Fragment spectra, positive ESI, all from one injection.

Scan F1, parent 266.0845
>50%: m/z 251.0614 [C12H13NO3S+•], 266.0852 [C13H16NO3S+ precursor]
15-50%: m/z 167.9940
<15%: m/z 57.0698, 81.0695, 95.0850, 99.0798, 109.1017, 121.1014, 157.0888, 158.0924, 170.0970, 171.1044, 172.0760 [C11H10NO+ loss of C2H6O2S], 173.0798, 220.9906, 223.0065, 224.0206, 248.0566, 250.0779, 251.0085, 252.0644
Annotation: C13H16NO3S+; most likely C13H15NO3S as [M+H]+. No structure assigned. Retention time: 1530 s.
Possible structures for C13H15NO3S [M+H]+ (probability): methyl 5-(dimethylamino)naphthalene-1-sulfonate, COS(=O)(=O)c1cccc2c(N(C)C)cccc12: 0.11; none of these: 0.89

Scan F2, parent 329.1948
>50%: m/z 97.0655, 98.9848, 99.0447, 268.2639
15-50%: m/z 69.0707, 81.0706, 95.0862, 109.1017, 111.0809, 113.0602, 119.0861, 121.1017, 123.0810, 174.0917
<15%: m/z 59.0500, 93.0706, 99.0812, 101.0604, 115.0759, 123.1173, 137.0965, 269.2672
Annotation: Low-mass fragments fit 137.0965 C9H13O+, 123.1173 C9H15+, 123.0810 C8H11O+, 121.1017 C9H13+, 119.0861 C9H11+, 115.0759 C6H11O2+, 113.0602 C6H9O2+, 111.0809 C7H11O+, 109.1017 C8H13+, 101.0604 C5H9O2+, 99.0812 C6H11O+, 99.0447 C5H7O2+, 97.0655 C6H9O+, 95.0862 C7H11+, 93.0706 C7H9+, 81.0706 C6H9+, 69.0707 C5H9+, 59.0500 C3H7O+. Formula: undetermined. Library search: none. Retention time: 1528 s.

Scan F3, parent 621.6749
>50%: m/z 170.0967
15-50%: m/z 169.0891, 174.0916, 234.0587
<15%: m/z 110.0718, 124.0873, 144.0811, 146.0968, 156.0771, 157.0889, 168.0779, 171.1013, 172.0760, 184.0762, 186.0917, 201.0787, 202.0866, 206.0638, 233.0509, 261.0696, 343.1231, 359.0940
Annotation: Low-mass fragments fit 146.0968 C10H12N+, 144.0811 C10H10N+, 124.0873 C6H10N3+, 110.0718 C5H8N3+. Formula: undetermined. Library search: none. Retention time: 1528 s.

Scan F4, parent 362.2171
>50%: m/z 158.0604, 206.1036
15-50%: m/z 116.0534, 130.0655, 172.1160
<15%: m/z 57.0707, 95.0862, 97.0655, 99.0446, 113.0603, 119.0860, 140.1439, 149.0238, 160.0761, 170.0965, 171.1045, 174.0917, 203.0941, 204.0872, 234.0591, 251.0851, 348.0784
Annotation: Low-mass fragments fit 130.0655 C9H8N+, 99.0446 C5H7O2+, 97.0655 C6H9O+, 57.0707 C4H9+. Possible markers: 130.0655 (indole methylene). Formula: undetermined. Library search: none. Retention time: 1529 s.

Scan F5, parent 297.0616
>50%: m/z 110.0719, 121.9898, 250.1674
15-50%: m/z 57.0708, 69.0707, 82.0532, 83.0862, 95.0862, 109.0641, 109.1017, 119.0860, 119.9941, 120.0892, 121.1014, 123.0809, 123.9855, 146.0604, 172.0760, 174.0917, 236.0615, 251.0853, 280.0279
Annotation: Low-mass fragments fit 123.0809 C8H11O+, 110.0719 C5H8N3+, 95.0862 C7H11+, 83.0862 C6H11+, 69.0707 C5H9+, 57.0708 C4H9+. Possible markers: 110.0719 (histidine immonium). Formula: undetermined. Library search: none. Retention time: 1529 s.

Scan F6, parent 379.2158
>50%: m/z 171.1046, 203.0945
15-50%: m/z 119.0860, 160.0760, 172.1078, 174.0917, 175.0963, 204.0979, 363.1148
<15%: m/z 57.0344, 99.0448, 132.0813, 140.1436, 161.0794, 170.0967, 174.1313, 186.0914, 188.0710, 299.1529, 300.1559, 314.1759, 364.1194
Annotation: Low-mass fragments fit 140.1436 C9H18N+, 132.0813 C9H10N+, 119.0860 C9H11+, 57.0344 C3H5O+. Formula: undetermined. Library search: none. Retention time: 1530 s.

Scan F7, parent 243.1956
>50%: m/z 62.0609, 69.0707 [C5H9+], 95.0862 [C7H11+], 109.1017 [C8H13+], 123.1173 [C9H15+]
15-50%: m/z 57.0707 [C4H9+], 71.0863 [C5H11+], 81.0706 [C6H9+], 83.0862 [C6H11+], 85.1018 [C6H13+], 97.1018 [C7H13+], 99.0811 [C6H11O+], 111.1173 [C8H15+], 137.1328 [C10H17+], 151.1485 [C11H19+ loss of C3H8O3]
<15%: m/z 55.0551 [C4H7+], 67.0551 [C5H7+], 85.0655 [C5H9O+], 179.1796 [C13H23+ loss of CH2O2 + H2O], 189.1642 [C14H21+ loss of 3 H2O], 207.2111, 226.1806
Annotation: C14H27O3+; most likely C14H26O3 as [M+H]+. No structure assigned. Retention time: 1530 s.

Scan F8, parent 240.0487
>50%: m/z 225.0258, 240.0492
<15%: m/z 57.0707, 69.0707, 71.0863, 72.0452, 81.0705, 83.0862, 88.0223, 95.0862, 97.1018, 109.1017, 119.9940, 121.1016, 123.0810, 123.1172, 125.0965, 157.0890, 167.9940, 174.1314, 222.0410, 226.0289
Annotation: Low-mass fragments fit 72.0452 C3H6NO+, 57.0707 C4H9+. Candidate ion formulas, none certain: C14H10NOS+ (37% of fragment height). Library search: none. Retention time: 1528 s.

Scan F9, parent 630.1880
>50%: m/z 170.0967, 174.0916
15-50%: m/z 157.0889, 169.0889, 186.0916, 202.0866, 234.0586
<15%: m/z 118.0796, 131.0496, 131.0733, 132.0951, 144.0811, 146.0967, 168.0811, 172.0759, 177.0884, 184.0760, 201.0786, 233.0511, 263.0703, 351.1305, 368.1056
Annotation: Low-mass fragments fit 146.0967 C10H12N+, 144.0811 C10H10N+. Formula: undetermined. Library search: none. Retention time: 1528 s.

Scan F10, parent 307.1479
>50%: m/z 157.0889 [C11H11N+•], 170.0967, 172.0760 [C11H10NO+], 307.1481 [C16H23N2O2S+ precursor]
15-50%: m/z 84.0815 [C5H10N+], 171.1044, 174.0916, 234.0588 [C12H12NO2S+ loss of C4H11N], 300.1011
<15%: m/z 72.0452 [C3H6NO+], 82.0658 [C5H8N+], 128.0709 [C6H10NO2+], 146.0965, 156.0808 [C11H10N+], 158.0927, 173.0798, 186.0915 [C12H12NO+], 202.0865 [C12H12NO2+], 203.0939, 251.0858 [C12H15N2O2S+ loss of C4H8], 284.1088, 292.1246 [C15H20N2O2S+•]
Annotation: C16H23N2O2S+; most likely C16H22N2O2S as [M+H]+. No structure assigned. Retention time: 1530 s.

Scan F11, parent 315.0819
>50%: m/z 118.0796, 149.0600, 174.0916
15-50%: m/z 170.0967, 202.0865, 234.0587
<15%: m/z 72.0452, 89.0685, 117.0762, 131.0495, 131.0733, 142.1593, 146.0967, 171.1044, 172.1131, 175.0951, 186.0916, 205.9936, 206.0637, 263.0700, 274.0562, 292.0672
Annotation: Low-mass fragments fit 172.1131 C12H14N+, 146.0967 C10H12N+, 72.0452 C3H6NO+. Formula: undetermined. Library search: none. Retention time: 1528 s.

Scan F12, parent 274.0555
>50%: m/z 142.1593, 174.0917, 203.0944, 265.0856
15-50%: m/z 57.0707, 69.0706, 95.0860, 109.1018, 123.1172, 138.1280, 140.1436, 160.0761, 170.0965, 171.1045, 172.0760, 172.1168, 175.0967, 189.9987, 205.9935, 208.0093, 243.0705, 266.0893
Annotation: Losses from the precursor: C5H8 to 205.9935. Low-mass fragments fit 69.0706 C5H9+, 57.0707 C4H9+. Formula: undetermined. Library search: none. Retention time: 1529 s.

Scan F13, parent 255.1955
>50%: m/z 85.1019 [C6H13+], 88.0222
15-50%: m/z 95.0862 [C7H11+], 209.1904 [C14H25O+ loss of CH2O2], 237.1853 [C15H25O2+ loss of H2O]
<15%: m/z 57.0708 [C4H9+], 69.0707 [C5H9+], 71.0863 [C5H11+], 81.0706 [C6H9+], 83.0862 [C6H11+], 97.0654 [C6H9O+], 97.1019 [C7H13+], 107.0861 [C8H11+], 109.1017 [C8H13+], 121.1016 [C9H13+], 123.1173 [C9H15+], 135.1172 [C10H15+], 137.0967 [C9H13O+], 191.1797 [C14H23+ loss of CH2O2 + H2O], 214.0149, 219.1750 [C15H23O+ loss of 2 H2O], 238.0511
Annotation: C15H27O3+; most likely C15H26O3 as [M+H]+. No structure assigned. Retention time: 1531 s.

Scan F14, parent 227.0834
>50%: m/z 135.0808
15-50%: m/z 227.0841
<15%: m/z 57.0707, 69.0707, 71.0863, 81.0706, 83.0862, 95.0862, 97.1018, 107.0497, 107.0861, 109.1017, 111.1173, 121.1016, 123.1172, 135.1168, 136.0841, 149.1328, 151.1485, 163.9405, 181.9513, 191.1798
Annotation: Candidate ion formulas, none certain: C11H16O3P+ (71% of fragment height). Under C11H16O3P+: fragment formulas: 135.1168 C10H15+, 123.1172 C9H15+, 121.1016 C9H13+, 109.1017 C8H13+, 107.0861 C8H11+, 97.1018 C7H13+, 95.0862 C7H11+, 83.0862 C6H11+, 81.0706 C6H9+, 69.0707 C5H9+, 57.0707 C4H9+. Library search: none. Retention time: 1530 s.

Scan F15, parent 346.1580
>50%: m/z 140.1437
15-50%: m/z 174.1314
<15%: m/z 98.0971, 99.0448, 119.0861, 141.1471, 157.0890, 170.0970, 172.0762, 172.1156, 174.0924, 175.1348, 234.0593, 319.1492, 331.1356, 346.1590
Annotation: Low-mass fragments fit 140.1437 C9H18N+, 98.0971 C6H12N+. Candidate ion formulas, none certain: C18H24N3O2S+ (89% of fragment height). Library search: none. Retention time: 1531 s.

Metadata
Source given for the study: environmental samples
This injection: method: amino acid targeted analysis; material: fracking fluid
Data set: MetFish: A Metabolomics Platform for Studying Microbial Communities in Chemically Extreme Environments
